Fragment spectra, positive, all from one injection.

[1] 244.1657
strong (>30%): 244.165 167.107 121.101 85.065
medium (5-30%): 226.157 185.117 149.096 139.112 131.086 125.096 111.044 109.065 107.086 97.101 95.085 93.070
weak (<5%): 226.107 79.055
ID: Tentative composition C11H22N3O3+. Observed at 137 s.
Annotated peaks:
  244.165: precursor
  185.117: C10H17O3+
  167.107: C10H15O2+
  149.096: C10H13O+
  139.112: C9H15O+
  131.086: C10H11+
  125.096: C8H13O+
  121.101: C9H13+
  111.044: C6H7O2+
  109.065: C7H9O+
  107.086: C8H11+
  97.101: C7H13+
  95.085: C7H11+
  93.070: C7H9+
  85.065: C5H9O+
  79.055: C6H7+

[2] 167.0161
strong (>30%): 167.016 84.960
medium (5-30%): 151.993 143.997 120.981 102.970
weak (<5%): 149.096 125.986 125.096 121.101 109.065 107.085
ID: Likely iron adduct ion: FeC7H11O+. Observed at 153 s.

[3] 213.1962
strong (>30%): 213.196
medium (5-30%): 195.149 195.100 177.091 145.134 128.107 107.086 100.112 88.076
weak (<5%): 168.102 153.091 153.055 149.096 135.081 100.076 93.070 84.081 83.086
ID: Tentative composition C12H25N2O+. Observed at 170 s.
Annotated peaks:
  213.196: precursor
  145.134: C7H17N2O+
  128.107: C7H14NO+
  107.086: C8H11+
  100.112: C6H14N+
  100.076: C5H10NO+
  93.070: C7H9+
  88.076: C4H10NO+
  84.081: C5H10N+
  83.086: C6H11+

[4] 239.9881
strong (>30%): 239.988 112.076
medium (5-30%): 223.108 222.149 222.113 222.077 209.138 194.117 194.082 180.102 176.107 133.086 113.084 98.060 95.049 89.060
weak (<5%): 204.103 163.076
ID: Not annotated. Observed at 172 s.

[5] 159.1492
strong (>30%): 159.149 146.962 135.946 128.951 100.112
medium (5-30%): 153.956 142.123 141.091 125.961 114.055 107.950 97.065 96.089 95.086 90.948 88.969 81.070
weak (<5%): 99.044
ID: Ion formula C8H19N2O+; adduct and structure open. May be an in-source fragment. Much of the strong signal is not assigned to this ion. Observed at 188 s.

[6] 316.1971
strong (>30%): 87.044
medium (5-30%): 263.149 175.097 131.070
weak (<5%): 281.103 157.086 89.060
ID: Tentative composition C12H30NO8+. Observed at 189 s.
Annotated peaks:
  263.149: C12H23O6+
  131.070: C6H11O3+
  89.060: C4H9O2+
  87.044: C4H7O2+

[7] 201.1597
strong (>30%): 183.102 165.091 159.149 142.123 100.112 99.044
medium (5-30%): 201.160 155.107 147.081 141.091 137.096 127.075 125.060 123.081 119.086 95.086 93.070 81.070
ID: Ion C10H21N2O2+, likely [M+H]+ of C10H20N2O2; structure open. Observed at 193 s.
Annotated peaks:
  201.160: precursor
  159.149: C8H19N2O+
  155.107: C9H15O2+
  142.123: C8H16NO+
  141.091: C8H13O2+
  137.096: C9H13O+
  127.075: C7H11O2+
  123.081: C8H11O+
  119.086: C9H11+
  100.112: C6H14N+
  99.044: C5H7O2+
  95.086: C7H11+
  93.070: C7H9+
  81.070: C6H9+

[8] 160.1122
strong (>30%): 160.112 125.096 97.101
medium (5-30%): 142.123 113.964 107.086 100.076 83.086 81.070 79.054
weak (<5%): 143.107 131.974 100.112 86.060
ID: Tentative composition C11H14N+. Observed at 195 s.

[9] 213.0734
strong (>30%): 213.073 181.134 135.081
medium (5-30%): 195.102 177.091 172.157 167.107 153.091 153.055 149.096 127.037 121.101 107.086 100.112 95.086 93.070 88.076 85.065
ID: Ion C8H14NaO5+, likely [M+Na]+ of C8H14O5; structure open. Observed at 204 s.

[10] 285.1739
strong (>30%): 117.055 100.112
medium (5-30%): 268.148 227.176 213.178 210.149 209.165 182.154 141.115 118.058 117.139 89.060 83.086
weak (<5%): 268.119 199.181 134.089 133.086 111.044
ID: Ion formula C11H26NO7+; adduct and structure open. What was isolated is the M+1 isotope of that ion. Observed at 208 s.

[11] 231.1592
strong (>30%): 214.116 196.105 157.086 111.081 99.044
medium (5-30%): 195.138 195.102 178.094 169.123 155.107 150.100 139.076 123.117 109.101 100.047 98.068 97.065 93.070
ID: Ion C12H23O4+, likely [M+H]+ of C12H22O4; structure open. Observed at 253 s.
Annotated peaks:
  195.138: C12H19O2+
  169.123: C10H17O2+
  157.086: C8H13O3+
  155.107: C9H15O2+
  123.117: C9H15+
  111.081: C7H11O+
  109.101: C8H13+
  99.044: C5H7O2+
  97.065: C6H9O+
  93.070: C7H9+

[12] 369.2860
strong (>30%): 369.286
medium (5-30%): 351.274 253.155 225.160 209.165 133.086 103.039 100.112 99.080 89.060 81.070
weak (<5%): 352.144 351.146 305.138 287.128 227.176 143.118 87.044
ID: By mass alone: 143.118 C7H15N2O+, 133.086 C6H13O3+, 103.039 C4H7O3+, 100.112 C6H14N+, 99.080 C6H11O+, 89.060 C4H9O2+, 87.044 C4H7O2+, 81.070 C6H9+. Possible markers: 133.086 (polyethylene glycol unit), 89.060 (polyethylene glycol unit). Observed at 280 s.

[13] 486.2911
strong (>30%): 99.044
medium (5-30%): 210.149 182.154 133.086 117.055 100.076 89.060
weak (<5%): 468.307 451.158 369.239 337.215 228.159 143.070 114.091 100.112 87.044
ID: Tentatively C=CC(=O)OCCOCCOCCOCCOCCOCCOCCOCCOCCO (C21H40O11, [M+NH4]+). This scan alone may not settle the call. Observed at 325 s.
Annotated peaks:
  210.149: C12H20NO2+
  182.154: C11H20NO+
  133.086: C6H13O3+
  117.055: C5H9O3+
  99.044: C5H7O2+
  89.060: C4H9O2+
Ranked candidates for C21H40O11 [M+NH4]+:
  C=CC(=O)OCCOCCOCCOCCOCCOCCOCCOCCOCCO 0.51
  COC=C(C)C(=O)OCCOCCOCCOCCOCCOCCOCCOCCO 0.05
  none of these 0.44

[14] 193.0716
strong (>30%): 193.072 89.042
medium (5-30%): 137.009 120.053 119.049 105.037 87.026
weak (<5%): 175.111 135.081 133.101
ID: Candidate ion formulas, none certain: C8H17OS2+ 0.29. Observed at 344 s.

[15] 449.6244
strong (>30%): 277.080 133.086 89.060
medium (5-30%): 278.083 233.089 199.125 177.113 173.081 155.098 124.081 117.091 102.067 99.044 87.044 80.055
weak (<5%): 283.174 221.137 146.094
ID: By mass alone: 133.086 C6H13O3+, 99.044 C5H7O2+, 89.060 C4H9O2+, 87.044 C4H7O2+. Possible markers: 133.086 (polyethylene glycol unit), 89.060 (polyethylene glycol unit). Observed at 365 s.

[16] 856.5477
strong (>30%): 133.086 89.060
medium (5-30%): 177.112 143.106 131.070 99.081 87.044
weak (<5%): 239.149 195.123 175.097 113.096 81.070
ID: Tentative composition C38H82NO19+. Class: Organooxygen compounds. Observed at 367 s.
Annotated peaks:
  177.112: C8H17O4+
  175.097: C8H15O4+
  143.106: C8H15O2+
  133.086: C6H13O3+
  131.070: C6H11O3+
  113.096: C7H13O+
  99.081: C6H11O+
  89.060: C4H9O2+
  87.044: C4H7O2+
  81.070: C6H9+
Ranked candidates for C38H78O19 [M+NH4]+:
  CCC(CO)(COCCOCCOCCOCCOCCOCCOCCOCCO)COCCOCCOCCOCCOCCOCCOCCOCCO (in silico) 0.08
  OCCOCCOCCOCCOCCOCCOCCOCCOCCCCOCCOCCOCCOCCOCCOCCOCCOCCOCCO 0.04
  none of these 0.88

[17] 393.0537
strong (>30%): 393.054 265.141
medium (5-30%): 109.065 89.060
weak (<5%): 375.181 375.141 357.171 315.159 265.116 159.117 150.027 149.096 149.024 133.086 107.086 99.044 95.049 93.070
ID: By mass alone: 159.117 C12H15+, 149.096 C10H13O+, 133.086 C6H13O3+, 109.065 C7H9O+, 107.086 C8H11+, 99.044 C5H7O2+, 95.049 C6H7O+, 93.070 C7H9+, 89.060 C4H9O2+. Possible markers: 133.086 (polyethylene glycol unit), 89.060 (polyethylene glycol unit). Observed at 387 s.

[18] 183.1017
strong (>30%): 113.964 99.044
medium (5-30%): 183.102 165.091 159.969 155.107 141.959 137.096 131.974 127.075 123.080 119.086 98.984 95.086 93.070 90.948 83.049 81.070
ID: Ion formula C10H15O3+; adduct and structure open. May be an in-source fragment. Much of the strong signal is not assigned to this ion. Observed at 390 s.

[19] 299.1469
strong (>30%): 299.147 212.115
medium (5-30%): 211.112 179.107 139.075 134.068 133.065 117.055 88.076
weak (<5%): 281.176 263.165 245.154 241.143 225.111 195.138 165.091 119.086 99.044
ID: Ion formula C13H24NaO6+; adduct and structure open. Another ion of the same compound would help confirm this. Observed at 393 s.

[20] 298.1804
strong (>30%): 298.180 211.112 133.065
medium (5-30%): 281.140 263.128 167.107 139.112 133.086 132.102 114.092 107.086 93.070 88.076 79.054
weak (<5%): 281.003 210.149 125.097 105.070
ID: Ion C19H24NO2+, likely [M+H]+ of C19H23NO2; structure open. Observed at 395 s.
Annotated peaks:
  298.180: precursor
  211.112: C15H15O+
  210.149: C12H20NO2+
  167.107: C10H15O2+
  139.112: C9H15O+
  133.065: C9H9O+
  132.102: C6H14NO2+
  125.097: C8H13O+
  114.092: C6H12NO+
  107.086: C8H11+
  105.070: C8H9+
  93.070: C7H9+
  88.076: C4H10NO+
  79.054: C6H7+

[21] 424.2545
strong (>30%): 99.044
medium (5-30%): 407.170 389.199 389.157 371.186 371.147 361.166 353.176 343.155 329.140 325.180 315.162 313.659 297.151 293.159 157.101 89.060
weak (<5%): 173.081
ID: Candidate ion formulas, none certain: C19H38NO9+ 0.16. By mass alone: 157.101 C12H13+, 99.044 C5H7O2+, 89.060 C4H9O2+. Observed at 400 s.

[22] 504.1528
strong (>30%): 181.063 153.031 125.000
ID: Candidate ion formulas, none certain: C28H23N3NaO5+ 0.08. Observed at 405 s.

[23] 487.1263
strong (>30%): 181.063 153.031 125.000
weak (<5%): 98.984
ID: Candidate ion formulas, none certain: C28H20N2NaO5+ 0.10. Observed at 405 s.

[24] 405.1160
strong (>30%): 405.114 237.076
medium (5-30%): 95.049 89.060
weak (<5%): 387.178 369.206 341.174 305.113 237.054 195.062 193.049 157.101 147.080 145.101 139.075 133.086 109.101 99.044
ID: Tentative composition C18H22NaO9+. Observed at 405 s.
Annotated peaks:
  405.114: precursor
  237.076: C12H13O5+
  237.054: C15H9O3+
  195.062: C8H12NaO4+
  193.049: C10H9O4+
  157.101: C12H13+
  147.080: C10H11O+
  145.101: C11H13+
  139.075: C8H11O2+
  133.086: C6H13O3+
  109.101: C8H13+
  99.044: C5H7O2+
  95.049: C6H7O+
  89.060: C4H9O2+

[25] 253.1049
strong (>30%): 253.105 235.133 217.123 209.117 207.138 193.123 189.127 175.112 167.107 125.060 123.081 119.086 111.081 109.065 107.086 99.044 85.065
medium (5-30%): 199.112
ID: Tentative composition C11H18NaO5+. Another ion of the same compound would help confirm this. Observed at 417 s.
Annotated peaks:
  253.105: precursor
  167.107: C10H15O2+
  125.060: C7H9O2+
  123.081: C8H11O+
  119.086: C9H11+
  111.081: C7H11O+
  109.065: C7H9O+
  107.086: C8H11+
  99.044: C5H7O2+
  85.065: C5H9O+

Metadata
Source given for the study: environmental samples
Mass spectrometer: Q Exactive
Sample: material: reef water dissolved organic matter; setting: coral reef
Title: Moorea2021 Diel PearlJam Recharge
Keywords: Coral reefs, DOM
